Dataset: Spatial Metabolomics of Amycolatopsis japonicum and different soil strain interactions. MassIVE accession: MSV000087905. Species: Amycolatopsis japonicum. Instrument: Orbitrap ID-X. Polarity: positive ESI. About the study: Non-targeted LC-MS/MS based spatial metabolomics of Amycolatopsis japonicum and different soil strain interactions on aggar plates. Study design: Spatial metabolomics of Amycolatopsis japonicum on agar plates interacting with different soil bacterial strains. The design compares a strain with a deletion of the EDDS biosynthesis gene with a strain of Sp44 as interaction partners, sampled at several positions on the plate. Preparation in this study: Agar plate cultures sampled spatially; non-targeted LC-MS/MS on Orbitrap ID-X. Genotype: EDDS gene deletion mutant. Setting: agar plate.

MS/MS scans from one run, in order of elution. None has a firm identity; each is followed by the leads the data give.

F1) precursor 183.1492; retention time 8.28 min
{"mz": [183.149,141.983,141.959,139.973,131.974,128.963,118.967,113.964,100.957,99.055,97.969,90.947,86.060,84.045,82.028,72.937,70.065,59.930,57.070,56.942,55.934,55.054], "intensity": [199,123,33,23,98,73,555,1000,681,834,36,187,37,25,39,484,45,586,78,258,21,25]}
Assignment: Best ion formula, uncertain: C10H19N2O+. Much of the strong signal is not assigned to this ion.

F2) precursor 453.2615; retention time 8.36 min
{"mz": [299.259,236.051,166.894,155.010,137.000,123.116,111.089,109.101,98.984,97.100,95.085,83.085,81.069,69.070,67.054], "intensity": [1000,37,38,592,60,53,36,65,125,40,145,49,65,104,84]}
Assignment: Best ion formula, uncertain: C21H42O8P+. Likely class: Glycerophospholipids. Confidence 0.70.
Fragment ions: m/z 67.054 C5H7+ | m/z 69.070 C5H9+ | m/z 81.069 C6H9+ | m/z 83.085 C6H11+ | m/z 95.085 C7H11+ | m/z 97.100 C7H13+ | m/z 98.984 H4O4P+ | m/z 109.101 C8H13+ | m/z 123.116 C9H15+ | m/z 137.000 C3H6O4P+ | m/z 155.010 C3H8O5P+ | m/z 299.259 C18H35O3+

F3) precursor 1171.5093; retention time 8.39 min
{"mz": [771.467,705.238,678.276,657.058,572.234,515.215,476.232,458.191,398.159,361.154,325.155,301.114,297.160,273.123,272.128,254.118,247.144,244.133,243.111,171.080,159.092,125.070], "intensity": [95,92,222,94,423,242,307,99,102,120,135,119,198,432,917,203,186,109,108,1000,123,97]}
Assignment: Tentatively CC=Cc1ccccc1C=CC(=O)NC(C(=O)NC(C)C(=O)NC(CC(=O)O)C(=O)NCC(=O)NC(C(=O)N1CCCC1C(=O)NC(C(=O)NC(Cc1c[nH]c2ccccc12)C(N)=O)C(O)c1ccc(OC)cc1)C(O)c1ccccc1)C(C)O or a related isomer (C60H70N10O15, [M+H]+). Likely class: Polypeptides. Confidence 0.51.
Candidates for C60H70N10O15 [M+H]+, with the chance of each: 0.38 CC=Cc1ccccc1C=CC(=O)NC(C(=O)NC(C)C(=O)NC(CC(=O)O)C(=O)NCC(=O)NC(C(=O)N1CCCC1C(=O)NC(C(=O)NC(Cc1c[nH]c2ccccc12)C(N)=O)C(O)c1ccc(OC)cc1)C(O)c1ccccc1)C(C)O | 0.62 other
Fragment ions: m/z 125.070 C6H9N2O+ | m/z 159.092 C10H11N2+ | m/z 171.080 C12H11O+ | m/z 244.133 C15H18NO2+ | m/z 247.144 C14H19N2O2+ | m/z 254.118 C16H16NO2+ | m/z 272.128 C16H18NO3+ | m/z 273.123 C15H17N2O3+ | m/z 297.160 C18H21N2O2+ | m/z 325.155 C19H21N2O3+

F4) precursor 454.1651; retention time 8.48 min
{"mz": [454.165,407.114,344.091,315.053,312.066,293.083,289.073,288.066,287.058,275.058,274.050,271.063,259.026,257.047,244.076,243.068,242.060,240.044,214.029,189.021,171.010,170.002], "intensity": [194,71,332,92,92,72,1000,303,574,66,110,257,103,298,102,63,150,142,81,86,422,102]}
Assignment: Probably not a sample metabolite as such: iron adduct ion, FeC18H37NO6Cl+. Confidence 0.72.

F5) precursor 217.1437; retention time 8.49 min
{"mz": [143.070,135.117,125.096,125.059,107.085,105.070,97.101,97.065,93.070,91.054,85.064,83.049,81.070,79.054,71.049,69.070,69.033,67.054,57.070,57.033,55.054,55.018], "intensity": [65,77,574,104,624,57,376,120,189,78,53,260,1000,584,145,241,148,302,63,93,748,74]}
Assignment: A weak lead: MG 8:0;O, C11H22O5, [M+H-H2O]+. Confidence 0.90.
Fragment ions: m/z 55.018 C3H3O+ | m/z 55.054 C4H7+ | m/z 57.033 C3H5O+ | m/z 57.070 C4H9+ | m/z 67.054 C5H7+ | m/z 69.033 C4H5O+ | m/z 69.070 C5H9+ | m/z 71.049 C4H7O+ | m/z 79.054 C6H7+ | m/z 81.070 C6H9+ | m/z 83.049 C5H7O+ | m/z 85.064 C5H9O+ | m/z 91.054 C7H7+ | m/z 93.070 C7H9+ | m/z 97.065 C6H9O+ | m/z 97.101 C7H13+ | m/z 105.070 C8H9+ | m/z 107.085 C8H11+ | m/z 125.096 C8H13O+ (loss of C3H8O3) | m/z 135.117 C10H15+ (loss of CH6O4) | m/z 143.070 C7H11O3+ (loss of C4H10O)

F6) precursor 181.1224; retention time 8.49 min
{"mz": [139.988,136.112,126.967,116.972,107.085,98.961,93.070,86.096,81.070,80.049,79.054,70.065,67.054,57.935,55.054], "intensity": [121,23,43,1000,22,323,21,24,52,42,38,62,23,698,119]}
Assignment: Best ion formula, uncertain: C11H17O2+. A better scan would help confirm this. Much of the strong signal is not assigned to this ion.

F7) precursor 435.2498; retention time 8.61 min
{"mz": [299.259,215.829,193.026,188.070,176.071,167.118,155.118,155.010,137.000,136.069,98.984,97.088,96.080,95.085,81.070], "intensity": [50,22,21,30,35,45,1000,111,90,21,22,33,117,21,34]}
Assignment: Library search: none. No formula scored well. By mass alone: 155.118 C8H15N2O+, 96.080 C6H10N+.

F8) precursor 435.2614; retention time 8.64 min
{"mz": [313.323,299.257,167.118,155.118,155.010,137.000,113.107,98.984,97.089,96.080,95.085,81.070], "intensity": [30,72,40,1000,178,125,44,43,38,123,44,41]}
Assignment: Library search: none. Formula candidates: C20H40N2O6P+ 0.47. By mass alone: 155.118 C8H15N2O+, 96.080 C6H10N+.

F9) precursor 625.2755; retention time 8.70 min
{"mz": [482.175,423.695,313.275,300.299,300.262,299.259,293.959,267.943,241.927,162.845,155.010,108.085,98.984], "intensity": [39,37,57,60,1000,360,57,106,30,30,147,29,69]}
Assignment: Best ion formula, uncertain: C24H51O14P2+. Much of the strong signal is not assigned to this ion.

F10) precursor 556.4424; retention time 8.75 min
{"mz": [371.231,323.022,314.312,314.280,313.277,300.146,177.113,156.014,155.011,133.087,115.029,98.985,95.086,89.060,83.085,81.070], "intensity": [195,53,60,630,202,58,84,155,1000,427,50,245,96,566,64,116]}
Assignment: Ion formula C28H62NO9+; adduct and structure open. A better scan would help confirm this. Much of the strong signal is not assigned to this ion.

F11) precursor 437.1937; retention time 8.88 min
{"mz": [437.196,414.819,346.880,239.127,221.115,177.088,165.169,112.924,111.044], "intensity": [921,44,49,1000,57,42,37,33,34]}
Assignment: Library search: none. Formula candidates: C24H30NaO6+ 0.09.

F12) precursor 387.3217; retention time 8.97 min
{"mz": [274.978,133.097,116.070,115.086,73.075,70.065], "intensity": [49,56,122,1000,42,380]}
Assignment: Tentatively 3-hydroxyhexadecanoyl ornithine, CCCCCCCCCCCCCC(O)CC(=O)NC(CCCN)C(=O)O or a related isomer (C21H42N2O4, [M+H]+). Likely class: Carboxylic acids and derivatives. Confidence 0.56.
Candidates for C21H42N2O4 [M+H]+, with the chance of each: 0.56 3-hydroxyhexadecanoyl ornithine, CCCCCCCCCCCCCC(O)CC(=O)NC(CCCN)C(=O)O | 0.44 other
Fragment ions: m/z 70.065 C4H8N+ | m/z 115.086 C5H11N2O+ | m/z 116.070 C5H10NO2+ | m/z 133.097 C5H13N2O2+

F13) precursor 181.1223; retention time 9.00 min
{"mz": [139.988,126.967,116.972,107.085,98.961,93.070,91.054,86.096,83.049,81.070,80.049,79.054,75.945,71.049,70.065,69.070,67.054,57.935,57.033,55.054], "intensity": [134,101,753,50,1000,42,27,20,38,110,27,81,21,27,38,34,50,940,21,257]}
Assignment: Best ion formula, uncertain: C11H17O2+. A better scan would help confirm this. Much of the strong signal is not assigned to this ion.

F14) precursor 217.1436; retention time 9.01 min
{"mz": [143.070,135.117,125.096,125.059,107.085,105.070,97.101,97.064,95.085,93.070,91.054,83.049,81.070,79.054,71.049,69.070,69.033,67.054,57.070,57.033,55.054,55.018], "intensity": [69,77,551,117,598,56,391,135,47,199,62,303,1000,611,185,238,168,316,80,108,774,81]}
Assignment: A weak lead: MG 8:0;O, C11H22O5, [M+H-H2O]+. Confidence 0.89.
Fragment ions: m/z 55.018 C3H3O+ | m/z 55.054 C4H7+ | m/z 57.033 C3H5O+ | m/z 57.070 C4H9+ | m/z 67.054 C5H7+ | m/z 69.033 C4H5O+ | m/z 69.070 C5H9+ | m/z 71.049 C4H7O+ | m/z 79.054 C6H7+ | m/z 81.070 C6H9+ | m/z 83.049 C5H7O+ | m/z 91.054 C7H7+ | m/z 93.070 C7H9+ | m/z 95.085 C7H11+ | m/z 97.064 C6H9O+ | m/z 97.101 C7H13+ | m/z 105.070 C8H9+ | m/z 107.085 C8H11+ | m/z 125.096 C8H13O+ (loss of C3H8O3) | m/z 135.117 C10H15+ (loss of CH6O4) | m/z 143.070 C7H11O3+ (loss of C4H10O)

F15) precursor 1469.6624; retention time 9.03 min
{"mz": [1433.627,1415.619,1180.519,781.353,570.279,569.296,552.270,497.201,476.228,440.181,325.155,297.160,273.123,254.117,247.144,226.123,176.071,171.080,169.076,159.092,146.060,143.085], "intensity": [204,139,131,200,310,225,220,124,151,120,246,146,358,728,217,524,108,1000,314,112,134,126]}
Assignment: Tentatively Skyllamycin B, CC=Cc1ccccc1C=CC(=O)NC1C(=O)NC(C)C(=O)NC(CC(=O)O)C(=O)NCC(=O)NC(C(O)c2ccccc2)C(=O)N2CCCC2C(=O)NC(C(O)c2ccc(OC)cc2)C(=O)NC(Cc2c[nH]c3ccccc23)C(=O)NC(O)C(=O)NC(CC(C)C)C(=O)NC(C(O)C(C)C)C(=O)OC1C or a related isomer (C74H92N12O20, [M+H]+). Likely class: Peptidomimetics. Confidence 0.52.
Candidates for C74H92N12O20 [M+H]+, with the chance of each: 0.35 Skyllamycin B, CC=Cc1ccccc1C=CC(=O)NC1C(=O)NC(C)C(=O)NC(CC(=O)O)C(=O)NCC(=O)NC(C(O)c2ccccc2)C(=O)N2CCCC2C(=O)NC(C(O)c2ccc(OC)cc2)C(=O)NC(Cc2c[nH]c3ccccc23)C(=O)NC(O)C(=O)NC(CC(C)C)C(=O)NC(C(O)C(C)C)C(=O)OC1C | 0.65 other
Fragment ions: m/z 143.085 C11H11+ | m/z 146.060 C9H8NO+ | m/z 159.092 C10H11N2+ | m/z 169.076 C11H9N2+ | m/z 171.080 C12H11O+ | m/z 176.071 C10H10NO2+ | m/z 226.123 C15H16NO+ | m/z 247.144 C14H19N2O2+ | m/z 254.117 C16H16NO2+ | m/z 273.123 C15H17N2O3+ | m/z 297.160 C18H21N2O2+ | m/z 325.155 C19H21N2O3+ | m/z 1415.619 C70H87N12O20+ (loss of C4H6)

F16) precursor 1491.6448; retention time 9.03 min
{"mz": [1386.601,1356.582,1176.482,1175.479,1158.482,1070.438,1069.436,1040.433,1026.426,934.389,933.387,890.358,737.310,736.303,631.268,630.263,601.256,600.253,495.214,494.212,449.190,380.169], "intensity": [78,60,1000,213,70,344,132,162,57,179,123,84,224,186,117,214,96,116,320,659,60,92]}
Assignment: Tentatively Skyllamycin B, CC=Cc1ccccc1C=CC(=O)NC1C(=O)NC(C)C(=O)NC(CC(=O)O)C(=O)NCC(=O)NC(C(O)c2ccccc2)C(=O)N2CCCC2C(=O)NC(C(O)c2ccc(OC)cc2)C(=O)NC(Cc2c[nH]c3ccccc23)C(=O)NC(O)C(=O)NC(CC(C)C)C(=O)NC(C(O)C(C)C)C(=O)OC1C or a related isomer (C74H92N12O20, [M+Na]+). Likely class: Peptidomimetics. This ion alone may not settle the call. Confidence 0.51.

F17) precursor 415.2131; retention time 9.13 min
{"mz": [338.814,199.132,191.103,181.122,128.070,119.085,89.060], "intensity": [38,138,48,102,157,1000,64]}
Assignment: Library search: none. No formula scored well. By mass alone: 128.070 C6H10NO2+, 119.085 C9H11+, 89.060 C4H9O2+.

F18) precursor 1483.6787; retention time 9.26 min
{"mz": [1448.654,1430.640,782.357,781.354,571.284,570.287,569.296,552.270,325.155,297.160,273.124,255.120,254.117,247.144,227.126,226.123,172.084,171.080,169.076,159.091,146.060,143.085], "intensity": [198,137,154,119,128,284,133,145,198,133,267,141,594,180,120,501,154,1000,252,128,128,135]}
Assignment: Tentatively CC=Cc1ccccc1C=CC(=O)NC1C(=O)NC(C)C(=O)NC(C(C)C(=O)O)C(=O)NCC(=O)NC(C(O)c2ccccc2)C(=O)N2CCCC2C(=O)NC(C(O)c2ccc(OC)cc2)C(=O)NC(Cc2c[nH]c3ccccc23)C(=O)NC(O)C(=O)NC(CC(C)C)C(=O)NC(C(O)C(C)C)C(=O)OC1C or a related isomer (C75H94N12O20, [M+H]+). Likely class: Peptidomimetics. Confidence 0.53.
Candidates for C75H94N12O20 [M+H]+, with the chance of each: 0.23 CC=Cc1ccccc1C=CC(=O)NC1C(=O)NC(C)C(=O)NC(C(C)C(=O)O)C(=O)NCC(=O)NC(C(O)c2ccccc2)C(=O)N2CCCC2C(=O)NC(C(O)c2ccc(OC)cc2)C(=O)NC(Cc2c[nH]c3ccccc23)C(=O)NC(O)C(=O)NC(CC(C)C)C(=O)NC(C(O)C(C)C)C(=O)OC1C | 0.77 other
Fragment ions: m/z 143.085 C11H11+ | m/z 146.060 C9H8NO+ | m/z 159.091 C10H11N2+ | m/z 169.076 C11H9N2+ | m/z 171.080 C12H11O+ | m/z 226.123 C15H16NO+ | m/z 247.144 C14H19N2O2+ | m/z 254.117 C16H16NO2+ | m/z 273.124 C15H17N2O3+ | m/z 297.160 C18H21N2O2+ | m/z 325.155 C19H21N2O3+ | m/z 1430.640 C71H90N12O20+•

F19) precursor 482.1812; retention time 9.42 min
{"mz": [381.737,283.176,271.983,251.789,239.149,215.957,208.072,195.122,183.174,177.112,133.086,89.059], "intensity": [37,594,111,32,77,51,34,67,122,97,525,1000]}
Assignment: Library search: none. No formula scored well. By mass alone: 133.086 C6H13O3+, 89.059 C4H9O2+. Often a marker: 133.086 (polyethylene glycol unit), 89.059 (polyethylene glycol unit); isomers are possible.

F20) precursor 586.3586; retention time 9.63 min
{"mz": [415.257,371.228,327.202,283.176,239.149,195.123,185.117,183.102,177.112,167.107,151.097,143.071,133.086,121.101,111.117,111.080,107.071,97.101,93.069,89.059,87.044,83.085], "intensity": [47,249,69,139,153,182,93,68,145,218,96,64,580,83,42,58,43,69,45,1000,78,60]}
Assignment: Best ion formula, uncertain: C30H52NO10+. Confidence 0.83.
Fragment ions: m/z 83.085 C6H11+ | m/z 87.044 C4H7O2+ | m/z 89.059 C4H9O2+ | m/z 93.069 C7H9+ | m/z 97.101 C7H13+ | m/z 107.071 C4H11O3+ | m/z 111.080 C7H11O+ | m/z 111.117 C8H15+ | m/z 121.101 C9H13+ | m/z 133.086 C6H13O3+ | m/z 143.071 C7H11O3+ | m/z 151.097 C6H15O4+ | m/z 167.107 C10H15O2+ | m/z 177.112 C8H17O4+ | m/z 183.102 C10H15O3+ | m/z 185.117 C10H17O3+ | m/z 195.123 C8H19O5+ | m/z 239.149 C10H23O6+ | m/z 283.176 C12H27O7+ | m/z 327.202 C14H31O8+ | m/z 371.228 C16H35O9+

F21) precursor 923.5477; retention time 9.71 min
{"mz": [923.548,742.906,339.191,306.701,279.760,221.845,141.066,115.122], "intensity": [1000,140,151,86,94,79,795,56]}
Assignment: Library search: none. No formula scored well. By mass alone: 141.066 C6H9N2O2+, 115.122 C6H15N2+.

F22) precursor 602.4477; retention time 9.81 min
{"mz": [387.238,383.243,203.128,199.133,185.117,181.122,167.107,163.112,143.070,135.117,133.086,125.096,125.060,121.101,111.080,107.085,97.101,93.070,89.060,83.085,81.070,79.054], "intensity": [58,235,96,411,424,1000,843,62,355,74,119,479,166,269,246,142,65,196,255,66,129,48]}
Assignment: C29H64NO11+; most likely C29H60O11 as [M+NH4]+. No structure assigned. Likely class: Organooxygen compounds. A better scan would help confirm this. Confidence 0.92.
Candidates for C29H60O11 [M+NH4]+, with the chance of each: 0.44 CCCCCCCCCOCCOCCOCCOCCOCCOCCOCCOCCOCCOCCO | 0.56 other
Fragment ions: m/z 79.054 C6H7+ | m/z 81.070 C6H9+ | m/z 83.085 C6H11+ | m/z 89.060 C4H9O2+ | m/z 93.070 C7H9+ | m/z 97.101 C7H13+ | m/z 107.085 C8H11+ | m/z 111.080 C7H11O+ | m/z 121.101 C9H13+ | m/z 125.060 C7H9O2+ | m/z 125.096 C8H13O+ | m/z 133.086 C6H13O3+ | m/z 135.117 C10H15+ | m/z 143.070 C7H11O3+ | m/z 163.112 C11H15O+ | m/z 167.107 C10H15O2+ | m/z 181.122 C11H17O2+ | m/z 185.117 C10H17O3+ | m/z 199.133 C11H19O3+ | m/z 203.128 C10H19O4+
